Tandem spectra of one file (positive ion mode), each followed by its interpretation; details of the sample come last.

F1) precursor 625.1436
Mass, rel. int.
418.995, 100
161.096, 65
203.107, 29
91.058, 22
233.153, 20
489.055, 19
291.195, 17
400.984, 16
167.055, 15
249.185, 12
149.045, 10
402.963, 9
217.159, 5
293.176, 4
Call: By mass alone: 161.096 C11H13O+, 149.045 C5H9O5+. No confident formula. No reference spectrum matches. Retention 11.3 min.

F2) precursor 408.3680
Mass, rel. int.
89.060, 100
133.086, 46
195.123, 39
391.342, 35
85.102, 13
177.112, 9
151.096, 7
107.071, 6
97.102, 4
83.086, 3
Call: Neutral losses: NH3 to 391.342. Tentatively 2-[2-[2-(2-tetradecoxyethoxy)ethoxy]ethoxy]ethanol, CCCCCCCCCCCCCCOCCOCCOCCOCCO or a related isomer (C22H46O5, [M+NH4]+). Likely class: Organooxygen compounds. (p = 0.69). Retention 11.3 min.
Ranked candidates for C22H46O5 [M+NH4]+: 2-[2-[2-(2-tetradecoxyethoxy)ethoxy]ethoxy]ethanol, CCCCCCCCCCCCCCOCCOCCOCCOCCO 0.69 | none of these 0.31

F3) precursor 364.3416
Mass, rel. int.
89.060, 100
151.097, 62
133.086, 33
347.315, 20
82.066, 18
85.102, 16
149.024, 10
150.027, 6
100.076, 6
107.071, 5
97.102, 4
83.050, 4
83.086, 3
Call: Neutral losses: NH3 to 347.315. Tentatively 2-[2-(2-tetradecoxyethoxy)ethoxy]ethanol, CCCCCCCCCCCCCCOCCOCCOCCO or a related isomer (C20H42O4, [M+NH4]+). Likely class: Organooxygen compounds. (p = 0.60). Retention 11.3 min.
Ranked candidates for C20H42O4 [M+NH4]+: 2-[2-(2-tetradecoxyethoxy)ethoxy]ethanol, CCCCCCCCCCCCCCOCCOCCOCCO 0.60 | none of these 0.40

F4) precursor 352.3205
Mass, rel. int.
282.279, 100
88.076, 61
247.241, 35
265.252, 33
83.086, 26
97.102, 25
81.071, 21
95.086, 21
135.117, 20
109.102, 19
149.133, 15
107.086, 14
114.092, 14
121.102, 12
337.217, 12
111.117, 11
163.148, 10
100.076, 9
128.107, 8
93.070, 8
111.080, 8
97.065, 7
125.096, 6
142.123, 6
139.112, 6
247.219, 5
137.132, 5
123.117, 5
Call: Likely formula C22H41NO2 ([M+H]+, ion C22H42NO2+). (p = 0.78). Retention 11.3 min.
Ranked candidates for C22H41NO2 [M+H]+: N-butanoyloctadec-9-enamide, CCCCCCCCC=CCCCCCCCC(=O)NC(=O)CCC 0.21 | N-(2-methylprop-2-enoyl)octadecanamide, C=C(C)C(=O)NC(=O)CCCCCCCCCCCCCCCCC 0.04 | none of these 0.75

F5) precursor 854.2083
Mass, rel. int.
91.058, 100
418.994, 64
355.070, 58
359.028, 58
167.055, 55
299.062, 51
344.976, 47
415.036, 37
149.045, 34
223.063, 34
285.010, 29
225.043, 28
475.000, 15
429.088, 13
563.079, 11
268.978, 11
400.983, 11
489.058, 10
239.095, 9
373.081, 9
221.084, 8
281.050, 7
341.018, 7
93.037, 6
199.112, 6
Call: Reads as siloxane background ion. (p = 0.95). Retention 11.4 min.

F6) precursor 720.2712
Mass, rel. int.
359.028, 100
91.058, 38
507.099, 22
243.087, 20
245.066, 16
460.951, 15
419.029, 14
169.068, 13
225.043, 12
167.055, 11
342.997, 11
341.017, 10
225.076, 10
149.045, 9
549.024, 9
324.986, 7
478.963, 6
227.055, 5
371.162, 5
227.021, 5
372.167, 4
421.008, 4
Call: Reads as siloxane background ion. (p = 0.95). Retention 11.4 min.

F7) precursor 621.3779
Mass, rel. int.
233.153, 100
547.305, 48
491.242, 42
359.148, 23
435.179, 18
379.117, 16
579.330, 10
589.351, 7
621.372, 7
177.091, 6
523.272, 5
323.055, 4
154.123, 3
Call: Likely formula C38H52O7 ([M+H]+, ion C38H53O7+). (p = 0.72). Retention 11.4 min.

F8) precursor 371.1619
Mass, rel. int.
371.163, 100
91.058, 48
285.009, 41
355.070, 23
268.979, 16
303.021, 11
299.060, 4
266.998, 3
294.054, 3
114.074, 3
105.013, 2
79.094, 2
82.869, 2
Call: Reads as siloxane background ion. (p = 0.95). Retention 11.5 min.

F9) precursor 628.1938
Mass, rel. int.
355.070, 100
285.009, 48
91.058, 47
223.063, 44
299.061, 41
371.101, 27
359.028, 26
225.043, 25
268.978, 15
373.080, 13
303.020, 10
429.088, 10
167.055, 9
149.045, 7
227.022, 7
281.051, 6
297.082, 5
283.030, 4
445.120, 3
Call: Reads as siloxane background ion. (p = 0.95). Retention 11.5 min.

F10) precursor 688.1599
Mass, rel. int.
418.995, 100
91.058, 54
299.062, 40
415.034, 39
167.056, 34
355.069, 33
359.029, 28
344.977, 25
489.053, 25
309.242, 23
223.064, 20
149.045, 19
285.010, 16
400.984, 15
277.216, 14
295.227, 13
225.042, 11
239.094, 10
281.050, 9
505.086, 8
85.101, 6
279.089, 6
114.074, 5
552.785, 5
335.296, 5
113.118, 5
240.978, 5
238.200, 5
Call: Reads as siloxane background ion. (p = 0.95). Retention 11.5 min.

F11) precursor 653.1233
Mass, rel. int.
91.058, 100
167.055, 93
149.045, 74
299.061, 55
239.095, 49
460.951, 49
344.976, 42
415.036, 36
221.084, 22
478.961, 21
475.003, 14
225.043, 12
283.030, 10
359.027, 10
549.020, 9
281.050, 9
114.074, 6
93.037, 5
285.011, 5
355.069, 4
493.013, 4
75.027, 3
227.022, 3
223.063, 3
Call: Reads as siloxane background ion. (p = 0.95). Retention 11.5 min.

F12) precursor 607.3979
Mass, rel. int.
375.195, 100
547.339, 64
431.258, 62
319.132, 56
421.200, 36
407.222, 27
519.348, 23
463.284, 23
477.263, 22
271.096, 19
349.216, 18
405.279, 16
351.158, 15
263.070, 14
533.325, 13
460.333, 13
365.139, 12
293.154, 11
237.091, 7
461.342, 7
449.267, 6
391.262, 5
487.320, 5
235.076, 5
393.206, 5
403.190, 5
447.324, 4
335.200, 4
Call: Likely formula C38H54O6 ([M+H]+, ion C38H55O6+). (p = 0.88). Retention 11.5 min.

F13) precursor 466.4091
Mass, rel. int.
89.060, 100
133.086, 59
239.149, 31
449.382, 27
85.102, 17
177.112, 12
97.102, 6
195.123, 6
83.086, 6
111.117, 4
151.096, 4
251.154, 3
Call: Tentatively CCCCCCCCCCCCCCCOCCOCCOCCOCCOCCO or a related isomer (C25H52O6, [M+NH4]+). Likely class: Organooxygen compounds. (p = 0.53). Retention 11.5 min.
Ranked candidates for C25H52O6 [M+NH4]+: CCCCCCCCCCCCCCCOCCOCCOCCOCCOCCO 0.53 | none of these 0.47

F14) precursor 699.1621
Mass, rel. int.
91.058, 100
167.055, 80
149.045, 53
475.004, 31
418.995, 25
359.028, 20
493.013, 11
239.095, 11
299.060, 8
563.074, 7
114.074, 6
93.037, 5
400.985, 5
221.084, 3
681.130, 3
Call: Reads as siloxane background ion. (p = 0.95). Retention 11.5 min.

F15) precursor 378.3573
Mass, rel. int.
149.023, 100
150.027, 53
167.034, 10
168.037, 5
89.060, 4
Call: The ion is C21H48NO4+. This scan alone may not settle the call. Retention 11.6 min.

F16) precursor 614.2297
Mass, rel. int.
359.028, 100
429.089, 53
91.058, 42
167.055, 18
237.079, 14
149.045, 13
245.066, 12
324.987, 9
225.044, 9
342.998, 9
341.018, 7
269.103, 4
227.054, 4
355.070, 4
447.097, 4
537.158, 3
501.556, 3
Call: Reads as siloxane background ion. (p = 0.95). Retention 11.6 min.

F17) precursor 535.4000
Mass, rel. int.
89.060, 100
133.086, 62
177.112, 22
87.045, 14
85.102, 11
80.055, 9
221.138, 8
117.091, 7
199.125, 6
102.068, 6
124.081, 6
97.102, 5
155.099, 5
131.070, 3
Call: Reads as siloxane background ion. This scan alone may not settle the call. (p = 0.93). Retention 11.6 min.

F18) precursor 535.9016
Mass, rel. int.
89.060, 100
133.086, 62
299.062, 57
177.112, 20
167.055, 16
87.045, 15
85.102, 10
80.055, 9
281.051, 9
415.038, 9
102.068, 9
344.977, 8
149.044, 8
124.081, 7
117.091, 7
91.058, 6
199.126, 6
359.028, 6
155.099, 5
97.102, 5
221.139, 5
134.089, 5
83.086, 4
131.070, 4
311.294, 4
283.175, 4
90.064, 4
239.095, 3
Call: Reads as siloxane background ion. This scan alone may not settle the call. (p = 0.93). Retention 11.6 min.

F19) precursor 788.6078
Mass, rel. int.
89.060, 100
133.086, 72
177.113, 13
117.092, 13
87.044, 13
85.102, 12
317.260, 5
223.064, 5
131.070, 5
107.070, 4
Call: Tentatively CCCCCCCCCCCCCCCCOCCOCCOCCOCCOCCOCCOCCOCCOCCOCCOCCOCCO or a related isomer (C40H82O13, [M+NH4]+). Likely class: Organooxygen compounds. (p = 0.52). Retention 11.7 min.
Ranked candidates for C40H82O13 [M+NH4]+: CCCCCCCCCCCCCCCCOCCOCCOCCOCCOCCOCCOCCOCCOCCOCCOCCOCCO 0.38 | CCCCCCCCC(CCCCCC)COCCOCCOCCOCCOCCOCCOCCOCCOCCOCCOCCOCCO 0.05 | CCCCCCCCCCCCC(CC)COCCOCCOCCOCCOCCOCCOCCOCCOCCOCCOCCOCCO 0.04 | none of these 0.53

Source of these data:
Source given for the study: environmental samples
Instrument: Q Exactive
Material: seawater dissolved organic matter
Method: C18 reverse phase, Q Exactive
Extract: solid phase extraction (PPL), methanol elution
Setting: reef
Depth (m): 10
Data set: DOM samples from Aruba 2019
